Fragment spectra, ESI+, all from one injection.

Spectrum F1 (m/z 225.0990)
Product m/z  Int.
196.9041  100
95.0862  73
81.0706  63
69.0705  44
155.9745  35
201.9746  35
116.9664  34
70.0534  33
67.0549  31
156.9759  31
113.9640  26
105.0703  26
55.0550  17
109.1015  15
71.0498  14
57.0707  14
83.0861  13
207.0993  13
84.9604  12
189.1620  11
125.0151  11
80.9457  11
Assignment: Small ions: 95.0862 C7H11+, 81.0706 C6H9+, 69.0705 C5H9+. RT 80 s.

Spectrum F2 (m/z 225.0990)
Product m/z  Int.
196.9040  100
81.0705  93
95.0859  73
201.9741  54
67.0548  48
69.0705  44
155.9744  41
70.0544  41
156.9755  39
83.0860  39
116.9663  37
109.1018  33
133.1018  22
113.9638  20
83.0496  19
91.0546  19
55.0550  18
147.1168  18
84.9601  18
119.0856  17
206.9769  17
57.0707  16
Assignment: Small ions: 95.0859 C7H11+, 81.0705 C6H9+, 67.0548 C5H7+. RT 81 s.

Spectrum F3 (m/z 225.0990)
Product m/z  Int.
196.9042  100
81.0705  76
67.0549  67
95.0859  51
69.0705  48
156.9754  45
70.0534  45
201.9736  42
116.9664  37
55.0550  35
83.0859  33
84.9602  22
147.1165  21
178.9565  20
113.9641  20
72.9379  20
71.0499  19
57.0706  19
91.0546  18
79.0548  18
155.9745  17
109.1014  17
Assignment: Small ions: 95.0859 C7H11+, 81.0705 C6H9+, 67.0549 C5H7+. RT 82 s.

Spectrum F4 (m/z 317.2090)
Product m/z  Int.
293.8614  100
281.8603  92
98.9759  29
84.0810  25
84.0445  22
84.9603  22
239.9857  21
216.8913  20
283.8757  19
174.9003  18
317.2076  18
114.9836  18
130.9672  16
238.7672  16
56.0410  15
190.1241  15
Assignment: Small ions: 84.0810 C5H10N+, 84.0445 C4H6NO+. RT 83 s.

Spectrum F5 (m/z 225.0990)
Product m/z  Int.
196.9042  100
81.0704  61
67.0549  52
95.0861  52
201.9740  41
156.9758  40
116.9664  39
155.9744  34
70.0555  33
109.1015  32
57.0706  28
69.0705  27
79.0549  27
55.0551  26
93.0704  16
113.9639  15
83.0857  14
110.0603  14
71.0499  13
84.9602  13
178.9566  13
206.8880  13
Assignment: Small ions: 95.0861 C7H11+, 81.0704 C6H9+, 67.0549 C5H7+. RT 84 s.

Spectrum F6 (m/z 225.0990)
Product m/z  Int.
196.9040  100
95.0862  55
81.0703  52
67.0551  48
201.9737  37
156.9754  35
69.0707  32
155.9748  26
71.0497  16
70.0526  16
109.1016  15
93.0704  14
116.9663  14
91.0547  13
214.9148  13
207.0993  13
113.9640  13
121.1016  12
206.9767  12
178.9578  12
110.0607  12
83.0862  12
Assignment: Small ions: 95.0862 C7H11+, 81.0703 C6H9+, 67.0551 C5H7+. RT 85 s.

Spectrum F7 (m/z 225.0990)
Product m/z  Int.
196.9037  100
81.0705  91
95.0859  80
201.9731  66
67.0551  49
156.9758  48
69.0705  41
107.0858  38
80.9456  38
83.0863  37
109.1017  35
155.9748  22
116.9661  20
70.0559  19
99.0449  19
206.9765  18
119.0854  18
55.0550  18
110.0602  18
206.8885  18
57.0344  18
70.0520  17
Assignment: Small ions: 95.0859 C7H11+, 81.0705 C6H9+, 67.0551 C5H7+. RT 86 s.

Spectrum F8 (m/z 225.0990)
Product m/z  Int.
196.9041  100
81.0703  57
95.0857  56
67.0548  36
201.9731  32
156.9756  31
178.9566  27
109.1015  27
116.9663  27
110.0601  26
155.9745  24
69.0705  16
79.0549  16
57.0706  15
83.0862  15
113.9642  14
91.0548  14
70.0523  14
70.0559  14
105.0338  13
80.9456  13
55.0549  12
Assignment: Small ions: 95.0857 C7H11+, 81.0703 C6H9+, 67.0548 C5H7+. RT 87 s.

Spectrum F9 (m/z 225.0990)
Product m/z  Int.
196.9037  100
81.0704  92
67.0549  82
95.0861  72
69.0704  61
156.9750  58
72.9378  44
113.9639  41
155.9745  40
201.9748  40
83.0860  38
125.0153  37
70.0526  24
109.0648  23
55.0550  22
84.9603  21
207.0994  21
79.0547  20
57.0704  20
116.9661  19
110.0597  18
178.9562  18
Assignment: Small ions: 95.0861 C7H11+, 81.0704 C6H9+, 67.0549 C5H7+. RT 88 s.

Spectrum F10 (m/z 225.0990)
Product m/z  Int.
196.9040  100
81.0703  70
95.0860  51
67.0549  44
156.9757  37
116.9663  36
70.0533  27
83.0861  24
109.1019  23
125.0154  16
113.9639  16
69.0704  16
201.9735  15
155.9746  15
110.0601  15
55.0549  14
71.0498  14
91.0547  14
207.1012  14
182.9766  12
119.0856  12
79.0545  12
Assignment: Small ions: 95.0860 C7H11+, 81.0703 C6H9+, 67.0549 C5H7+. RT 90 s.

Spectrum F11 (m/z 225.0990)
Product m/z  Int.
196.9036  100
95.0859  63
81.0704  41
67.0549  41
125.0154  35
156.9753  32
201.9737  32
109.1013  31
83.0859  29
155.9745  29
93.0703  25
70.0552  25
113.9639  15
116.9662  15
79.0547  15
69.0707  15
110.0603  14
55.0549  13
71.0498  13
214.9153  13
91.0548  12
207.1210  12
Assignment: Small ions: 95.0859 C7H11+, 81.0704 C6H9+, 67.0549 C5H7+. RT 91 s.

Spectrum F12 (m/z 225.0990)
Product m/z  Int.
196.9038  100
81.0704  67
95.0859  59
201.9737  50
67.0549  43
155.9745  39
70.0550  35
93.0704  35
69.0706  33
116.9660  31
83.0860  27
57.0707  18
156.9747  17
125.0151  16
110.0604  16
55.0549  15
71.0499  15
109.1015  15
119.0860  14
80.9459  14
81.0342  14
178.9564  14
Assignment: Small ions: 95.0859 C7H11+, 81.0704 C6H9+, 67.0549 C5H7+. RT 92 s.

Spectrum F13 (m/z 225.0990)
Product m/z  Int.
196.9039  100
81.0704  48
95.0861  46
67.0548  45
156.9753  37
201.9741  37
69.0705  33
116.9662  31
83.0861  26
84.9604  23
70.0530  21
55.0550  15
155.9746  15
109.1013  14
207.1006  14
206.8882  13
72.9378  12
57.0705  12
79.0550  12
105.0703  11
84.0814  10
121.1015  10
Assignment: Small ions: 95.0861 C7H11+, 81.0704 C6H9+, 67.0548 C5H7+. RT 93 s.

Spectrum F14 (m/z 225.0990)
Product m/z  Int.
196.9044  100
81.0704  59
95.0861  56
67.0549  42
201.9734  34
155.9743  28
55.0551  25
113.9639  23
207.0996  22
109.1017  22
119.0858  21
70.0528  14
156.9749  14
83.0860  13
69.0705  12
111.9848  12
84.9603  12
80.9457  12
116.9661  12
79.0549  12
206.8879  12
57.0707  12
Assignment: Small ions: 95.0861 C7H11+, 81.0704 C6H9+, 67.0549 C5H7+. RT 95 s.

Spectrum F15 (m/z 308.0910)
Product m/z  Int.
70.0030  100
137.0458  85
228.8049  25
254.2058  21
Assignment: Tentative composition C13H15ClN5O2+. (p = 0.60). RT 95 s.

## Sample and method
Source: Papio
Instrument: Q Exactive
Preparation in this study: Baboon blood extracts; polar-C18 column, 12.5 min run, positive mode PRM on Q Exactive Plus.
Method: polar-C18, positive PRM, Q Exactive Plus
Material: blood
Project: Massive UTEP BB Pos PRM 04192019
